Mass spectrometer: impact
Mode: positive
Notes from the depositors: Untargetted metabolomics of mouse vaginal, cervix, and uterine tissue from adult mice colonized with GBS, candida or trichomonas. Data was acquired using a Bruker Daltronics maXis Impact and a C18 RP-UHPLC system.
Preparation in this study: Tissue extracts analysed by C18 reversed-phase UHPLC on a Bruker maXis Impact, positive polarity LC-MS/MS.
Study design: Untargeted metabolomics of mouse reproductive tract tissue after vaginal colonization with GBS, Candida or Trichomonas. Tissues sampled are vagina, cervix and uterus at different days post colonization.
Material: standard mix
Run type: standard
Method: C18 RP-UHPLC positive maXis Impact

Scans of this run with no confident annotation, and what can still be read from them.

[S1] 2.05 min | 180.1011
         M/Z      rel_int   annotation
     96.0809           16 C6H10N+ loss of C4H4O2
    106.0664           19 C7H8N+ loss of C3H6O2
    108.0826            5
    109.0915            6
    119.0746            7
    120.0820           12 C8H10N+ loss of C2H4O2
    123.1053            5
    124.0764           45 C7H10NO+ loss of C3H4O
    124.1123           17 C8H14N+ loss of C2O2
    133.0885            5
    134.0611            8 C8H8NO+ loss of C2H6O
    134.0950           33
    135.1015            8
    136.0781            6
    138.9648            6
    147.0697            5
    151.0960           11
    152.1066          100 C9H14NO+ loss of CO
    153.1101            7
    162.0910           38 C10H12NO+ loss of H2O
    176.9814            8
    180.1019           32  precursor
Result: Ion C10H14NO2+, likely [M+H]+ of C10H13NO2; structure open.

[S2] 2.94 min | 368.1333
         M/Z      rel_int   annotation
    175.0985            9
    176.0687            5
    176.1062           63 C11H14NO+ loss of C6H8O7
    177.1119           13
    188.1067            7 C12H14NO+ loss of C5H8O7
    194.0809           39 C10H12NO3+ loss of C7H10O5
    200.1072            9 C13H14NO+ loss of C4H8O7
    204.1014           65 C12H14NO2+ loss of C5H8O6
    205.1080           11 C9H17O5+ loss of C8H5NO3
    206.1205            4
    212.1046            6
    218.1163           12
    222.1118          100 C12H16NO3+ loss of C5H6O5
    223.1158           15
    228.0769            5
    228.1021           16 C14H14NO2+ loss of C3H8O6
    230.1164            4 C14H16NO2+ loss of C3H6O6
    232.0972           14 C13H14NO3+ loss of C4H8O5
    233.1034            4
    244.1325            9 C15H18NO2+ loss of C2H4O6
    246.1125           11 C14H16NO3+ loss of C3H6O5
    250.1090           16 C13H16NO4+ loss of C4H6O4
    256.0957            9 C15H14NO3+ loss of C2H8O5
    274.1044           10
    278.1376           14 C15H20NO4+ loss of C2H2O4
    279.1423            4
    288.1182            6
    292.1171           45 C15H18NO5+ loss of C2H4O3
    293.1187            5
    306.1322           15 C16H20NO5+ loss of CH2O3
    318.0990            5 C16H16NO6+ loss of CH6O2
    324.1440           40 C16H22NO6+ loss of CO2
    325.1460            6
    350.1224           22 C17H20NO7+ loss of H2O
    351.1324            4
    368.1311           18  precursor
Result: Ion C17H22NO8+, likely [M+H]+ of C17H21NO8; structure open.

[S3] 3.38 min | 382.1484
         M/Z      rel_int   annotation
    175.0972           10   C8H15O4+
    176.1059           73
    177.1079           12
    188.1050            4
    192.1013            7 C11H14NO2+ loss of C7H10O6
    194.0801           42 C10H12NO3+ loss of C8H12O5
    195.0836            4
    204.1015           44 C12H14NO2+ loss of C6H10O6
    205.1050           11
    206.1154            6
    212.1048            9
    214.0872            4
    218.1164           10 C13H16NO2+ loss of C5H8O6
    222.1115          100 C12H16NO3+ loss of C6H8O5
    223.1142            9
    228.0995           13 C11H16O5+•
    229.1063            5 C11H17O5+ loss of C7H7NO3
    230.1172            6 C14H16NO2+ loss of C4H8O6
    232.0962           12 C13H14NO3+ loss of C5H10O5
    246.1111           12 C14H16NO3+ loss of C4H8O5
    250.1057           15
    251.1142            4
    256.0953            9
    258.1487            5 C16H20NO2+ loss of C2H4O6
    264.1213            4
    274.1069           13 C15H16NO4+ loss of C3H8O4
    274.1403            5
    292.1169           80 C15H18NO5+ loss of C3H6O3
    293.1213           12
    302.1387            6 C17H20NO4+ loss of CH4O4
    320.1485           15 C17H22NO5+ loss of CH2O3
    338.1594           40 C17H24NO6+ loss of CO2
    339.1655            4
    364.1367           20
    365.1367            3
    382.1498           10  precursor
Result: Ion C18H24NO8+, likely [M+H]+ of C18H23NO8; structure open.

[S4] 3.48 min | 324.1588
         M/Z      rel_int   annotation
     84.0816           11    C5H10N+
    178.0788            7
    179.0815            8
    191.0851            5 C15H11+ loss of C5H11NO3
    193.0638           15 C14H9O+ loss of C6H13NO2
    194.0714           43
    195.0767           12
    202.0787           16   C16H10+•
    203.0815            9
    205.0983            6
    207.0805          100 C15H11O+ loss of C5H11NO2
    208.0820           15
    209.0957           16 C15H13O+ loss of C5H9NO2
    215.0860           13 C17H11+ loss of C3H11NO3
    217.1016           42 C17H13+ loss of C3H9NO3
    218.1077            7
    231.0787            8
    233.0586            6
    234.0665            5
    234.1268           54 C17H16N+ loss of C3H6O3
    235.0790            7
    235.1133           30 C17H15O+ loss of C3H7NO2
    259.0767            6
    278.1557            9 C19H20NO+ loss of CH2O2
    280.1688           63 C19H22NO+ loss of CO2
    281.1747           16
    324.1605           17  precursor
Result: Ion C20H22NO3+, likely [M+H]+ of C20H21NO3; structure open.
Ranked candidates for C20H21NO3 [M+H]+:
CN(C)CCC=C1c2ccccc2COc2ccc(C(=O)O)cc21 (15%)
something else (85%)

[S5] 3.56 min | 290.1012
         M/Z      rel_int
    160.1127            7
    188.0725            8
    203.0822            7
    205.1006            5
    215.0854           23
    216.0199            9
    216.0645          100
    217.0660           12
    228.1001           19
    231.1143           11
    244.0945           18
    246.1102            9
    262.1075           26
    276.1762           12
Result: Losses from the precursor: CO to 262.1075, CH2O2 to 244.0945. No confident formula. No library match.

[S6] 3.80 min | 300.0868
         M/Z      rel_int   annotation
    196.0778            9
    198.0897           14
    199.0922            5
    254.0782            5
    282.0753          100 C16H12NO4+ loss of H2O
    283.0773           20
    300.0876           66  precursor
Result: Ion C16H14NO5+, likely [M+H]+ of C16H13NO5; structure open.

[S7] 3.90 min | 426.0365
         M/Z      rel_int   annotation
     92.0510            7
    108.0463           21
    116.0269            6   C3H6N3S+
    140.0170            7   C6H6NOS+
    156.0115          100  C6H6NO2S+
    156.0816            7   C11H10N+
    157.0155            5
    183.0916            4
    247.0546           16 C12H11N2O2S+ loss of C3H5N3O2S2
    275.0555            5
    311.0189           10
    331.2144            9
    367.0346            5 C14H15N4O2S3+ loss of CHNO2
    368.1078           11
    385.0484           26
Result: Ion C15H16N5O4S3+, likely [M+H]+ of C15H15N5O4S3; structure open.
Ranked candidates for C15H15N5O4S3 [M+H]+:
Cc1nnc(NS(=O)(=O)c2ccc(NS(=O)(=O)c3ccc(N)cc3)cc2)s1 (in silico) (23%)
something else (77%)

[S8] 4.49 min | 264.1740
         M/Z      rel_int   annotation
     91.0555           60 C7H7+ loss of C12H15N
    103.0549            4 C8H7+ loss of C11H15N
    105.0705           60 C8H9+ loss of C11H13N
    106.0727            6
    115.0545           15 C9H7+ loss of C10H15N
    117.0710           67 C9H9+ loss of C10H13N
    118.0754            5
    128.0617            8
    129.0695           25 C10H9+ loss of C9H13N
    141.0693           12 C11H9+ loss of C8H13N
    153.0704            5 C12H9+ loss of C7H13N
    154.0761            4
    155.0622            4
    155.0853           54 C12H11+ loss of C7H11N
    156.0867            5
    165.0698            6 C13H9+ loss of C6H13N
    178.0773           47   C14H10+•
    179.0838           38
    180.0889            6
    188.1061            5
    191.0842          100
    192.0906           32
    193.0982           13
    203.0859           32
    204.0919           38
    205.1001           51 C16H13+ loss of C3H9N
    206.1004           12
    216.1024           25
    217.1028           12
    218.1078           82   C17H14+•
    219.1115           15
    231.1173            4
    233.1303           65
    234.1337           11
    239.9332            4
    264.1762           18  precursor
Result: The ion is C19H22N+.

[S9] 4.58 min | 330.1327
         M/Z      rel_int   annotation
    198.0931            7
    226.0792            2
    240.0661            4 C14H10NO3+ loss of C4H10O2
    254.0785            2
    258.0726            3
    282.0758          100 C16H12NO4+ loss of C2H8O
    283.0779           17
    284.0907           77 C16H14NO4+ loss of C2H6O
    285.0919           11
    300.0867           70 C16H14NO5+ loss of C2H6
    301.0889           13
    302.1036            7 C16H16NO5+ loss of C2H4
    303.1058            2
    328.1140            2
Result: Ion C18H20NO5+, likely [M+H]+ of C18H19NO5; structure open.

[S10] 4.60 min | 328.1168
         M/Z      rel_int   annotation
    198.0894            6
    228.0983            4
    282.0750          100 C16H12NO4+ loss of C2H6O
    283.0794           14
    283.9454            3
    284.0913           80 C16H14NO4+ loss of C2H4O
    285.0927           11
    298.0656            4
    300.0442            4
    300.0848           51
    301.0839            4
    302.0950           12
Result: Ion formula probably C18H18NO5+. A better scan would help confirm this.

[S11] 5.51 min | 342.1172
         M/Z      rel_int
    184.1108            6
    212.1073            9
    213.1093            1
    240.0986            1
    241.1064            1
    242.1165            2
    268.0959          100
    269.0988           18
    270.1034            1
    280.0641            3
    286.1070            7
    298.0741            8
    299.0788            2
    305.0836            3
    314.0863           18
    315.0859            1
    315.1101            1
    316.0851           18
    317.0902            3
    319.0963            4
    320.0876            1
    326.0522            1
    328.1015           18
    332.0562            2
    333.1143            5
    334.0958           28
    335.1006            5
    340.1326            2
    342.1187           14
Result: Losses from the precursor: C2H4 to 314.0863. Formula candidates: C19H20NO3S+ (49% of fragment height); C15H20NO8+ (47% of fragment height). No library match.
